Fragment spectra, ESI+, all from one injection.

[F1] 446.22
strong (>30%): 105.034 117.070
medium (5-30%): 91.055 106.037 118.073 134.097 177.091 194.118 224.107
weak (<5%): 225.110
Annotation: Fragments with one fitting formula: 134.097 C9H12N+, 117.070 C9H9+, 91.055 C7H7+. tR 280 s.

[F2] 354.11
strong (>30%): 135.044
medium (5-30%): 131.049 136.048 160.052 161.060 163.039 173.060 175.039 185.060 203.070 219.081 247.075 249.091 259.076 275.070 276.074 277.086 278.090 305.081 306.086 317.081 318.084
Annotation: Probably not a sample metabolite as such: calcium adduct ion, CaC14H22N2O6+. (p = 0.62). tR 280 s.

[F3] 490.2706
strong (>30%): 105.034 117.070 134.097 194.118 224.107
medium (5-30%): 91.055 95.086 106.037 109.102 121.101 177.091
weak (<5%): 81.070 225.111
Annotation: Fragments with one fitting formula: 134.097 C9H12N+, 117.070 C9H9+, 109.102 C8H13+, 95.086 C7H11+, 91.055 C7H7+. tR 280 s.

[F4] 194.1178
strong (>30%): 91.055 117.070
medium (5-30%): 64.054 118.074 134.097 135.044 166.996 194.118
Annotation: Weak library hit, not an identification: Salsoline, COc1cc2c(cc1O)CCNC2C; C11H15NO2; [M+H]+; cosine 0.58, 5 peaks. Fragments with one fitting formula: 134.097 C9H12N+, 117.070 C9H9+, 91.055 C7H7+. Commonly read as 91.055 (benzyl or tropylium), though other structures fit. tR 281 s.

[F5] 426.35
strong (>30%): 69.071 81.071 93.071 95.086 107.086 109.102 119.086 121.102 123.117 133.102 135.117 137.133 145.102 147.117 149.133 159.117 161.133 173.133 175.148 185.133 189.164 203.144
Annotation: Fragments with one fitting formula: 173.133 C13H17+, 137.133 C10H17+, 119.086 C9H11+, 109.102 C8H13+, 107.086 C8H11+, 95.086 C7H11+, 93.071 C7H9+. tR 282 s.

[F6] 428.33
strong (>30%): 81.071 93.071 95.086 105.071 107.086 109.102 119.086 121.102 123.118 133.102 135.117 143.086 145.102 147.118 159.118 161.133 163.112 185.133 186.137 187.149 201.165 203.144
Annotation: Fragments with one fitting formula: 163.112 C11H15O+, 143.086 C11H11+, 119.086 C9H11+, 109.102 C8H13+, 107.086 C8H11+, 105.071 C8H9+. tR 282 s.

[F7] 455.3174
strong (>30%): 69.071 81.071 93.071 95.050 95.086 107.086 109.102 119.086 121.102 123.117 133.101 135.117 145.101 147.117 159.117 161.133 173.133 185.133 187.148 189.164 203.180 247.133
Annotation: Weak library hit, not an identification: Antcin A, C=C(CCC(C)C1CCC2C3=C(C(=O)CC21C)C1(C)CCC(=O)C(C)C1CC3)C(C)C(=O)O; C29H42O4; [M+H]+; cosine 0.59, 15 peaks. Fragments with one fitting formula: 173.133 C13H17+, 119.086 C9H11+, 109.102 C8H13+, 107.086 C8H11+, 95.086 C7H11+, 95.050 C6H7O+, 93.071 C7H9+, 81.071 C6H9+, 69.071 C5H9+. tR 283 s.

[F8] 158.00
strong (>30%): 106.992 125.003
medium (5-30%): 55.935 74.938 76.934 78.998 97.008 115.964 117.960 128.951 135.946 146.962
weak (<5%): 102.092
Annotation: Likely inorganic or metal-containing ion. This scan alone may not settle the call. (p = 0.78). tR 283 s.

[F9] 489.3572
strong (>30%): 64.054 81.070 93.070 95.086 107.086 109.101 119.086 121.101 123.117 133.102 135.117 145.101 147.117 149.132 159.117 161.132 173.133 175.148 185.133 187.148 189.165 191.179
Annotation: Fragments with one fitting formula: 173.133 C13H17+, 119.086 C9H11+, 109.101 C8H13+, 107.086 C8H11+, 95.086 C7H11+, 93.070 C7H9+, 81.070 C6H9+. tR 285 s.

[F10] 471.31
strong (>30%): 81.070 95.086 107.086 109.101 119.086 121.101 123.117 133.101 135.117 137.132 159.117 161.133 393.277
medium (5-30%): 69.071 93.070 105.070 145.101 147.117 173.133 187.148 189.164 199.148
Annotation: Fragments with one fitting formula: 173.133 C13H17+, 137.132 C10H17+, 119.086 C9H11+, 109.101 C8H13+, 107.086 C8H11+, 105.070 C8H9+, 95.086 C7H11+, 93.070 C7H9+, 81.070 C6H9+, 69.071 C5H9+. tR 286 s.

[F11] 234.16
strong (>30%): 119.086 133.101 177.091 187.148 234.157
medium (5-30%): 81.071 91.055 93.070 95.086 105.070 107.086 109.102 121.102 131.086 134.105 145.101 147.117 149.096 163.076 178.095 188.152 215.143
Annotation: Fragments with one fitting formula: 149.096 C10H13O+, 131.086 C10H11+, 119.086 C9H11+, 109.102 C8H13+, 107.086 C8H11+, 105.070 C8H9+, 95.086 C7H11+, 93.070 C7H9+, 91.055 C7H7+, 81.071 C6H9+. tR 287 s.

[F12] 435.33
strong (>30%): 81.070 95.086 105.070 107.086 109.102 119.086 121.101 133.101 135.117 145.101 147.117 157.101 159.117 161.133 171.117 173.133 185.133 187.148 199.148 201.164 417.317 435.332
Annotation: Fragments with one fitting formula: 173.133 C13H17+, 171.117 C13H15+, 157.101 C12H13+, 119.086 C9H11+, 109.102 C8H13+, 107.086 C8H11+, 105.070 C8H9+, 95.086 C7H11+, 81.070 C6H9+. tR 288 s.

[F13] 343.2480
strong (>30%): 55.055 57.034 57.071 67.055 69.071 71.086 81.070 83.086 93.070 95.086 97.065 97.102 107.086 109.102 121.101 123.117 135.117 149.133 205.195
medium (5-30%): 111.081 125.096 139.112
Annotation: Fragments with one fitting formula: 139.112 C9H15O+, 125.096 C8H13O+, 111.081 C7H11O+, 109.102 C8H13+, 107.086 C8H11+, 97.102 C7H13+, 97.065 C6H9O+, 95.086 C7H11+, 93.070 C7H9+, 83.086 C6H11+, 81.070 C6H9+, 71.086 C5H11+, 69.071 C5H9+, 67.055 C5H7+. tR 290 s.

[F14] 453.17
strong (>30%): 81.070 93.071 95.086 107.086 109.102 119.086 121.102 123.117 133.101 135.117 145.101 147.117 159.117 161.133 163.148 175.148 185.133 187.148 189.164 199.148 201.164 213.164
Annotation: Fragments with one fitting formula: 163.148 C12H19+, 119.086 C9H11+, 109.102 C8H13+, 107.086 C8H11+, 95.086 C7H11+, 93.071 C7H9+, 81.070 C6H9+. tR 290 s.

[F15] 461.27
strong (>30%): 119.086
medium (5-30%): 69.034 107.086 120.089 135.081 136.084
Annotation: Fragments with one fitting formula: 135.081 C9H11O+, 119.086 C9H11+, 107.086 C8H11+, 69.034 C4H5O+. tR 291 s.

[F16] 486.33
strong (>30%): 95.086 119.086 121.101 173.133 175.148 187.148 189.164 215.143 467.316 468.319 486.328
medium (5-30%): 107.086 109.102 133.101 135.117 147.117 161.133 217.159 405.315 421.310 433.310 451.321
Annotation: Likely formula C30H44O5 ([M+H]+, ion C30H45O5+). Class: Prenol lipids. What was isolated is the M+1 isotope of that ion. (p = 0.86). tR 294 s.

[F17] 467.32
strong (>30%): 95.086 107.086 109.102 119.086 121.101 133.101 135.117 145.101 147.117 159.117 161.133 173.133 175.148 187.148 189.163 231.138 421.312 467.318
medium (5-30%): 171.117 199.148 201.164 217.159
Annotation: Fragments with one fitting formula: 173.133 C13H17+, 171.117 C13H15+, 119.086 C9H11+, 109.102 C8H13+, 107.086 C8H11+, 95.086 C7H11+. tR 295 s.

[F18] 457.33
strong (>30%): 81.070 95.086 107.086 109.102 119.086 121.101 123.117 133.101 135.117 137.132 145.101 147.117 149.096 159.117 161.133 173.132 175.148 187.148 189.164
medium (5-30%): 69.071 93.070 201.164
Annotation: Fragments with one fitting formula: 173.132 C13H17+, 149.096 C10H13O+, 137.132 C10H17+, 119.086 C9H11+, 109.102 C8H13+, 107.086 C8H11+, 95.086 C7H11+, 93.070 C7H9+, 81.070 C6H9+. tR 295 s.

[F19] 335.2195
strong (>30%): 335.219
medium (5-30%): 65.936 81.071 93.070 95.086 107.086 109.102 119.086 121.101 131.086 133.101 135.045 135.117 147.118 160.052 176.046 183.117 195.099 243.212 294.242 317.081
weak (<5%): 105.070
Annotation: Fragments with one fitting formula: 131.086 C10H11+, 119.086 C9H11+, 109.102 C8H13+, 107.086 C8H11+, 105.070 C8H9+, 95.086 C7H11+, 93.070 C7H9+, 81.071 C6H9+. tR 295 s.

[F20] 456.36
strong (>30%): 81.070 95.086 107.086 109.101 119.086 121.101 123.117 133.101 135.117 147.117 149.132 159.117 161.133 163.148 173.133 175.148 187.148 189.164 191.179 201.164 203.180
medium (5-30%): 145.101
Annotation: Fragments with one fitting formula: 173.133 C13H17+, 163.148 C12H19+, 119.086 C9H11+, 109.101 C8H13+, 107.086 C8H11+, 95.086 C7H11+, 81.070 C6H9+. tR 296 s.

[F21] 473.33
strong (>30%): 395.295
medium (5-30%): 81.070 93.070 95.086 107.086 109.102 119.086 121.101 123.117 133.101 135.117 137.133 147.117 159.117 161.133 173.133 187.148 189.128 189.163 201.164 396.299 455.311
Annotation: Fragments with one fitting formula: 173.133 C13H17+, 137.133 C10H17+, 119.086 C9H11+, 109.102 C8H13+, 107.086 C8H11+, 95.086 C7H11+, 93.070 C7H9+, 81.070 C6H9+. tR 298 s.

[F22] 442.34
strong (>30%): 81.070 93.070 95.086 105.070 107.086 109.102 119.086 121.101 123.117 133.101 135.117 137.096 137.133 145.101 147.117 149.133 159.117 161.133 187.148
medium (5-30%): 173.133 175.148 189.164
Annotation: Composition C29H45O3+; not identified further. What was isolated is the M+1 isotope of that ion. (p = 0.94). tR 298 s.

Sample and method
Source: Euphorbiaceae
Instrument: Q-Exactive Plus
Preparation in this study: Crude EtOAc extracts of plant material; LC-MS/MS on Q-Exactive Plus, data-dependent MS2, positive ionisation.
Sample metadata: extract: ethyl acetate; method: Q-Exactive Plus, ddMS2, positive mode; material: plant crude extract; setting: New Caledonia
Project: New Caledonian Euphorbiaceae part2
